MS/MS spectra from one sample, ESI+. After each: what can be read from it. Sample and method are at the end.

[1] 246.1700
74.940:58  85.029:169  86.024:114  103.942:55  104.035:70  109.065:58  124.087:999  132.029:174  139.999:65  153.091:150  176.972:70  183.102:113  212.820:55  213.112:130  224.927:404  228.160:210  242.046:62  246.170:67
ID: The ion is C12H24NO4+. This scan alone may not settle the call. Observed at 119 s.

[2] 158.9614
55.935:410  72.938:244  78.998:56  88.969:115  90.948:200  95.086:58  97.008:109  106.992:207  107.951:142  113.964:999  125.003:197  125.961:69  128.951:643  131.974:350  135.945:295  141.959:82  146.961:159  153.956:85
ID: Reads as inorganic or metal-containing ion. Confidence 0.80. Observed at 120 s.

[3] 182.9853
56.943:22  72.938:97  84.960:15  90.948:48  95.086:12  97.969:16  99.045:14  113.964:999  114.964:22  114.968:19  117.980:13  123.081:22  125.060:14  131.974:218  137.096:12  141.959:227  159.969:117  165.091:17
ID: Reads as inorganic or metal-containing ion. Confidence 0.80. Observed at 120 s.

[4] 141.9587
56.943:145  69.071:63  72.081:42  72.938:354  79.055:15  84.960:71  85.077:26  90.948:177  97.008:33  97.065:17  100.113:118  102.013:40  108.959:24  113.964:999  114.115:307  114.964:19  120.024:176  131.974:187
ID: Reads as inorganic or metal-containing ion. Confidence 0.80. Observed at 124 s.

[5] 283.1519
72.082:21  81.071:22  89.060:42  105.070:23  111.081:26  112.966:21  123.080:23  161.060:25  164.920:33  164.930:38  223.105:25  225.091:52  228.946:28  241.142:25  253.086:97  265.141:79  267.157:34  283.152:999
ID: Ion formula probably C13H24NaO5+. This scan alone may not settle the call. Observed at 125 s.

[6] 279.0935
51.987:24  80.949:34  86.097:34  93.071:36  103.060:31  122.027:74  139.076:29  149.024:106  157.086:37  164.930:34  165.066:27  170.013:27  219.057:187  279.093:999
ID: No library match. No confident formula. By mass alone: 165.066 C8H9N2O2+, 157.086 C8H13O3+, 139.076 C8H11O2+, 86.097 C5H12N+. Commonly read as 86.097 (leucine or isoleucine immonium), though other structures fit. Observed at 126 s.

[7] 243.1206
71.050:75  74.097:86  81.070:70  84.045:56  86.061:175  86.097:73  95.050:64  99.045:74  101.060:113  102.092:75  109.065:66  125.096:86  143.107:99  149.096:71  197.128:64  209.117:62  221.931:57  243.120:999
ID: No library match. No confident formula. By mass alone: 149.096 C10H13O+, 143.107 C8H15O2+, 102.092 C5H12NO+, 101.060 C5H9O2+, 86.097 C5H12N+, 86.061 C4H8NO+, 84.045 C4H6NO+, 81.070 C6H9+, 74.097 C4H12N+. Commonly read as 86.097 (leucine or isoleucine immonium), 84.045 (glutamate or glutamine fragment), though other structures fit. Observed at 132 s.

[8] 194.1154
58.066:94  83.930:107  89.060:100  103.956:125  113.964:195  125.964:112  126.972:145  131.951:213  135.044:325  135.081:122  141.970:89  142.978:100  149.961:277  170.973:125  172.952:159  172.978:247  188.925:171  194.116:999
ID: Reads as inorganic or metal-containing ion. This scan alone may not settle the call. Confidence 0.78. Observed at 136 s.

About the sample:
Source: Homo sapiens
Mass spectrometer: Q Exactive
Study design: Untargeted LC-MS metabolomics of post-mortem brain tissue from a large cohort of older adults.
Material: brain tissue
Project: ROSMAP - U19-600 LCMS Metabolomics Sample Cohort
